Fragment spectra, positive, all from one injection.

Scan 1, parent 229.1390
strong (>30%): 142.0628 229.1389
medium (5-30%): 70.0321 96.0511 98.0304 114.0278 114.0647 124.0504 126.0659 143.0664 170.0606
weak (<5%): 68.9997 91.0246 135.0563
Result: By mass alone: 126.0659 C5H8N3O+, 124.0504 C5H6N3O+. No formula scored well. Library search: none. Observed at 27 s.

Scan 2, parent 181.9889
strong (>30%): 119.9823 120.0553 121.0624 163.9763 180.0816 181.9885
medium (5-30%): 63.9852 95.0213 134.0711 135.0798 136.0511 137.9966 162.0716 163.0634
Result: No formula scored well. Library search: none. Observed at 29 s.

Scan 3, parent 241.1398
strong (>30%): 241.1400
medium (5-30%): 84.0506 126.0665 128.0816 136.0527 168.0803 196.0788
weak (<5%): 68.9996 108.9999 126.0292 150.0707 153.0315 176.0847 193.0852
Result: By mass alone: 128.0816 C5H10N3O+, 126.0665 C5H8N3O+. No formula scored well. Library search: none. Observed at 29 s.

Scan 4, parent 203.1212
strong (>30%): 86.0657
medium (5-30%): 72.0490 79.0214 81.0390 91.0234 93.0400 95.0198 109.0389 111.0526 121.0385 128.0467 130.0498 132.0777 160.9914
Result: No formula scored well. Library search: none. Observed at 43 s.

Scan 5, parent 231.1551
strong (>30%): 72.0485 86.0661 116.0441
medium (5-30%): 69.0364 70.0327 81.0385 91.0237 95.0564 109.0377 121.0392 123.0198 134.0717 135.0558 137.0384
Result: No formula scored well. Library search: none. Observed at 61 s.

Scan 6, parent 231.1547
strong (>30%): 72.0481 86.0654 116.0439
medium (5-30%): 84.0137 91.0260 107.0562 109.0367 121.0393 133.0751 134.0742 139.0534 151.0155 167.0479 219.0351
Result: No formula scored well. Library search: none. Observed at 63 s.

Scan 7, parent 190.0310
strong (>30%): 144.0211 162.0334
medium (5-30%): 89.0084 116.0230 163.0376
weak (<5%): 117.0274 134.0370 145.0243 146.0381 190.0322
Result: Likely calcium adduct ion: CaC6H13NOCl+. Observed at 86 s.

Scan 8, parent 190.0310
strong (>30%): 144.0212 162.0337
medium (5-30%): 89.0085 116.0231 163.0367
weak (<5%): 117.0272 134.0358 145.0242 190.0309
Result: Likely calcium adduct ion: CaC6H13NOCl+. Observed at 89 s.

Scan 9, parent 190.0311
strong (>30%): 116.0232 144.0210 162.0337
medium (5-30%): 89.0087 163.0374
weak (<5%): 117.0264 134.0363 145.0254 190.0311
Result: Likely calcium adduct ion: CaC6H13NOCl+. Observed at 91 s.

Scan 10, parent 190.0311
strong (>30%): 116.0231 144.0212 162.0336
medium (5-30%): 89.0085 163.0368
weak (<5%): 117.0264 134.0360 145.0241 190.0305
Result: Likely calcium adduct ion: CaC6H13NOCl+. Observed at 92 s.

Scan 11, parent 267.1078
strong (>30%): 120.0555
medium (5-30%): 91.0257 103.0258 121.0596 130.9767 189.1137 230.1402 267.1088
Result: Best ion formula, uncertain: C11H15N4O4+. Observed at 121 s.
Fragment ions: 120.0555 = C6H6N3+ | 189.1137 = C10H13N4+ (CH2O4 lost) | 267.1088 = C11H15N4O4+ precursor

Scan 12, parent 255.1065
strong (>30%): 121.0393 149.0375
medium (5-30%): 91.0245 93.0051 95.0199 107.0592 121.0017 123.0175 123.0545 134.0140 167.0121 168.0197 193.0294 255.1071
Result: By mass alone: 121.0393 C6H5N2O+. No formula scored well. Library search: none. Observed at 124 s.

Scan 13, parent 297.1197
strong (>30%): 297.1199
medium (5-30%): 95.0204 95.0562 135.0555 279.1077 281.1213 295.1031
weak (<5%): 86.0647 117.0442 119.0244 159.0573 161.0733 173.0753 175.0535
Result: Losses from the precursor: H2O to 279.1077. No formula scored well. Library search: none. Observed at 145 s.

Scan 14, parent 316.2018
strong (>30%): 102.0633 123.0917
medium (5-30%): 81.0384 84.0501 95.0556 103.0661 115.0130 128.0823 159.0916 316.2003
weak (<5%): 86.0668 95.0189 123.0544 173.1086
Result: By mass alone: 159.0916 C10H11N2+, 128.0823 C5H10N3O+, 123.0917 C7H11N2+. No formula scored well. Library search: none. Observed at 147 s.

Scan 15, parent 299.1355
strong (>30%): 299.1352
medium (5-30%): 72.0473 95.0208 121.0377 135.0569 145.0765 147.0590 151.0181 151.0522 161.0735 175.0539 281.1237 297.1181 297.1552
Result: Losses from the precursor: H2O to 281.1237. By mass alone: 145.0765 C9H9N2+. No formula scored well. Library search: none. Observed at 149 s.

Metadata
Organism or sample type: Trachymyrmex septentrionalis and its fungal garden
Acquired on: impact HD
Sample metadata: chamber: top; material: fungus garden; extract: dichloromethane:methanol 2:1; latitude and longitude as deposited: 34.70 N, 78.62 W
Title: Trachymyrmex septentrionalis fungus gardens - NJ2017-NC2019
